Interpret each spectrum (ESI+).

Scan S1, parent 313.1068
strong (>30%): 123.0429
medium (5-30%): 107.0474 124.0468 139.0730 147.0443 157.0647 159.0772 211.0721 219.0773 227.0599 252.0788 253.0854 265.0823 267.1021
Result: Likely formula C18H16O5 ([M+H]+, ion C18H17O5+). Estimated probability 0.84. RT = 3.4 min.
Fragment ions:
- 265.0823 C17H13O3+ loss of CH4O2
- 253.0854 C16H13O3+ loss of C2H4O2
- 219.0773 C16H11O+ loss of C2H6O4
- 211.0721 C14H11O2+ loss of C4H6O3
- 157.0647 C11H9O+ loss of C7H8O4
- 123.0429 C7H7O2+ loss of C11H10O3
- 107.0474 C7H7O+

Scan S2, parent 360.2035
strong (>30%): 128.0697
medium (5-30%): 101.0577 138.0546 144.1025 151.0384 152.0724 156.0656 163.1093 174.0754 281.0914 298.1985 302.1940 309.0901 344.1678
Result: Likely formula C17H29NO7 ([M+H]+, ion C17H30NO7+). This scan alone may not settle the call. Estimated probability 0.83. RT = 3.1 min.
Fragment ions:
- 344.1678 C16H26NO7+ loss of CH4
- 302.1940 C15H28NO5+ loss of C2H2O2
- 298.1985 C16H28NO4+ loss of CH2O3
- 174.0754 C7H12NO4+ loss of C10H18O3
- 163.1093 C11H15O+ loss of C6H15NO6
- 156.0656 C7H10NO3+
- 151.0384 C8H7O3+
- 138.0546 C7H8NO2+
- 128.0697 C6H10NO2+
- 101.0577 C5H9O2+

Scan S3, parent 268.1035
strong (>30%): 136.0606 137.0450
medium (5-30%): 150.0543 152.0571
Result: [M+H]+ of C10H13N5O4; best candidate, uncertain: Adenosine, Nc1ncnc2c1ncn2C1OC(CO)C(O)C1O. Class: Purine nucleosides. Estimated probability 0.65. RT = 0.4 min.
Structure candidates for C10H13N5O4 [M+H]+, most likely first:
- Adenosine, Nc1ncnc2c1ncn2C1OC(CO)C(O)C1O, p=65%
- 2'-Deoxyguanosine, N=c1nc(O)c2ncn(C3CC(O)C(CO)O3)c2[nH]1, p=3%
- not listed, p=32%
Fragment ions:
- 150.0543 C8H8NO2+ loss of C2H6N4O2
- 137.0450 C5H5N4O+ loss of C5H9NO3
- 136.0606 C5H6N5+ loss of C5H8O4

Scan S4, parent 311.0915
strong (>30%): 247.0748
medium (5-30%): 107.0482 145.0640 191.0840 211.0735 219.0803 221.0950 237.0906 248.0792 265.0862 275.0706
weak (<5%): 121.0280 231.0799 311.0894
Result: Likely formula C18H14O5 ([M+H]+, ion C18H15O5+). Estimated probability 0.88. RT = 3.5 min.
Fragment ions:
- 311.0894 C18H15O5+ precursor
- 247.0748 C17H11O2+ loss of CH2O2 + H2O
- 237.0906 C16H13O2+ loss of C2H2O3
- 231.0799 C17H11O+ loss of CH4O4
- 221.0950 C16H13O+ loss of C2H2O4
- 219.0803 C16H11O+ loss of C2H4O4
- 211.0735 C14H11O2+ loss of C4H4O3
- 191.0840 C15H11+ loss of C3H4O5
- 145.0640 C10H9O+ loss of C8H6O4
- 121.0280 C7H5O2+ loss of C11H10O3
- 107.0482 C7H7O+

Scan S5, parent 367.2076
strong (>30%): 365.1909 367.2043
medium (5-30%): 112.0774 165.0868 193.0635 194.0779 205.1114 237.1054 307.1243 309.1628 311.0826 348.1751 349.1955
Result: Ion formula probably C18H32NaO6+. This scan alone may not settle the call. RT = 3.8 min

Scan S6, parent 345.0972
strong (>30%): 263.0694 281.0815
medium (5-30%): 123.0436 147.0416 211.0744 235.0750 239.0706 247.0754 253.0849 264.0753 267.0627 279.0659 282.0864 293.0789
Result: Ion formula probably C18H17O7+. Estimated probability 0.67. RT = 2.8 min.
Structure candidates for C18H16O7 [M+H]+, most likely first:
- O=C(O)C=CC1=CC2C(O)C3OC(=O)C(C13)C2c1ccc(O)c(O)c1, p=8%
- O=C1OC(c2ccc(O)c(O)c2)C(CO)C1=Cc1ccc(O)c(O)c1, p=5%
- O=C1OC(c2ccc(O)c(O)c2)C2COC(c3ccc(O)c(O)c3)C12, p=4%
- not listed, p=83%
Fragment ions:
- 267.0627 C16H11O4+ loss of C2H6O3
- 263.0694 C17H11O3+ loss of CH6O4
- 253.0849 C16H13O3+ loss of C2H4O4
- 247.0754 C17H11O2+ loss of CH6O5
- 235.0750 C16H11O2+ loss of C2H6O5
- 211.0744 C14H11O2+ loss of C4H6O5
- 123.0436 C7H7O2+

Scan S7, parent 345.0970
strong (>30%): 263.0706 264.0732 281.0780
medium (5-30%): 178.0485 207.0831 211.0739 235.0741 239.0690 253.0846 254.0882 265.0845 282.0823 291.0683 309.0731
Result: Ion formula probably C18H17O7+. Another ion of the same compound would help confirm this. RT = 3.0 min

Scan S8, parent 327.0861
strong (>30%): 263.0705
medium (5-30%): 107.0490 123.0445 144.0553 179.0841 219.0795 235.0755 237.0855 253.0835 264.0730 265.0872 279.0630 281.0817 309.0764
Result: Ion formula C18H15O6+; adduct and structure open. This scan alone may not settle the call. RT = 3.0 min

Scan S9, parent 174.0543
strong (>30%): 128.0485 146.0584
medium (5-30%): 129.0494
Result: [M+H]+ of C10H7NO2; best candidate, uncertain: 2-quinolinecarboxylic acid, O=C(O)c1ccc2ccccc2n1. Estimated probability 0.64. RT = 1.4 min.
Structure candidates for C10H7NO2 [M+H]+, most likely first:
- 2-quinolinecarboxylic acid, O=C(O)c1ccc2ccccc2n1, p=64%
- not listed, p=36%
Fragment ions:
- 146.0584 C9H8NO+ loss of CO
- 128.0485 C9H6N+ loss of CH2O2

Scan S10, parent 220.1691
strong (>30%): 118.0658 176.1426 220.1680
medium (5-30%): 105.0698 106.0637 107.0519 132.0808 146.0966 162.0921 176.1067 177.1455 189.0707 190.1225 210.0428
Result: Low-mass fragments fit 132.0808 C9H10N+, 105.0698 C8H9+. No confident formula. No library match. RT = 3.5 min

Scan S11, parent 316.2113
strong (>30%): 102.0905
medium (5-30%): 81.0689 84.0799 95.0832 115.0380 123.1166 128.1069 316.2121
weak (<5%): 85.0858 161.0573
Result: Likely formula C16H29NO5 ([M+H]+, ion C16H30NO5+). Class: Fatty Acyls. Estimated probability 0.89. RT = 2.5 min.
Structure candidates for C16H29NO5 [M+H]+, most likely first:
- COC(=O)CCC(=O)OCCN1C(C)(C)CC(O)CC1(C)C, p=11%
- CC1(C)CC(OC(=O)CCCC(=O)O)CC(C)(C)N1CCO (in silico), p=3%
- COC(=O)CCC(=O)OC1CC(C)(C)N(CCO)C(C)(C)C1 (in silico), p=3%
- not listed, p=83%
Fragment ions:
- 316.2121 C16H30NO5+ precursor
- 161.0573 C10H9O2+ loss of C6H21NO3
- 128.1069 C7H14NO+ loss of C9H16O4
- 123.1166 C9H15+ loss of C7H15NO5
- 115.0380 C5H7O3+
- 102.0905 C5H12NO+
- 84.0799 C5H10N+
- 81.0689 C6H9+

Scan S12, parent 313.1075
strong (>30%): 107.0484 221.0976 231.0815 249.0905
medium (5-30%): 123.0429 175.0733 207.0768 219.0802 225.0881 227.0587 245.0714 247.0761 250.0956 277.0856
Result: Likely formula C18H16O5 ([M+H]+, ion C18H17O5+). Estimated probability 0.90. RT = 3.6 min.
Fragment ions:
- 277.0856 C18H13O3+ loss of 2 H2O
- 249.0905 C17H13O2+ loss of CH2O2 + H2O
- 225.0881 C15H13O2+ loss of C3H4O3
- 219.0802 C16H11O+ loss of C2H6O4
- 175.0733 C11H11O2+ loss of C7H6O3
- 123.0429 C7H7O2+ loss of C11H10O3
- 107.0484 C7H7O+

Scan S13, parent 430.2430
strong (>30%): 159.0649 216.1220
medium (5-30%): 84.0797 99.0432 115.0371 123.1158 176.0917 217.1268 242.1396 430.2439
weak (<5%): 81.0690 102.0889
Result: Likely COC(=O)CCC(=O)OCCN1C(C)(C)CC(OC(=O)CCC(=O)OC)CC1(C)C (C21H35NO8, [M+H]+). Class: Carboxylic acids and derivatives. Estimated probability 0.77. RT = 3.5 min.
Structure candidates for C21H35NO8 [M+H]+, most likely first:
- COC(=O)CCC(=O)OCCN1C(C)(C)CC(OC(=O)CCC(=O)OC)CC1(C)C, p=77%
- not listed, p=23%
Fragment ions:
- 430.2439 C21H36NO8+ precursor
- 216.1220 C10H18NO4+
- 176.0917 C7H14NO4+
- 159.0649 C7H11O4+ from *CCOC(=O)CCC(=O)OC
- 123.1158 C9H15+
- 115.0371 C5H7O3+ from *C(=O)CCC(=O)OC
- 99.0432 C5H7O2+
- 84.0797 C5H10N+ tetrahydropyridinium (piperidine type)
- 81.0690 C6H9+

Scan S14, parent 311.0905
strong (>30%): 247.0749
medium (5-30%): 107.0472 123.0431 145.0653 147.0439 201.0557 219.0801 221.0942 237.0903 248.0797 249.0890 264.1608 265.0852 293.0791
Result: Likely formula C18H14O5 ([M+H]+, ion C18H15O5+). Estimated probability 0.85. RT = 3.4 min.
Fragment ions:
- 293.0791 C18H13O4+ loss of H2O
- 265.0852 C17H13O3+ loss of CH2O2
- 249.0890 C17H13O2+ loss of CH2O3
- 247.0749 C17H11O2+ loss of CH2O2 + H2O
- 237.0903 C16H13O2+ loss of C2H2O3
- 221.0942 C16H13O+ loss of C2H2O4
- 219.0801 C16H11O+ loss of C2H4O4
- 147.0439 C9H7O2+ loss of C9H8O3
- 123.0431 C7H7O2+ loss of C11H8O3
- 107.0472 C7H7O+

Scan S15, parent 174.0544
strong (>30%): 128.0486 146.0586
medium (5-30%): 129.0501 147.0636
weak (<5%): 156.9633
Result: [M+H]+ of C10H7NO2; best candidate, uncertain: 2-quinolinecarboxylic acid, O=C(O)c1ccc2ccccc2n1. Estimated probability 0.64. RT = 1.3 min.
Structure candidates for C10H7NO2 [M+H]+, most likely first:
- 2-quinolinecarboxylic acid, O=C(O)c1ccc2ccccc2n1, p=64%
- not listed, p=36%
Fragment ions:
- 146.0586 C9H8NO+ loss of CO
- 128.0486 C9H6N+ loss of CH2O2

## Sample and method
Sample origin: Ceratotherium simum simum
Mass spectrometer: maXis
Preparation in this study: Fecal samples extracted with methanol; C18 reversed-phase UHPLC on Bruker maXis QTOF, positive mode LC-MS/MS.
Material: feces
Extract: methanol
Method: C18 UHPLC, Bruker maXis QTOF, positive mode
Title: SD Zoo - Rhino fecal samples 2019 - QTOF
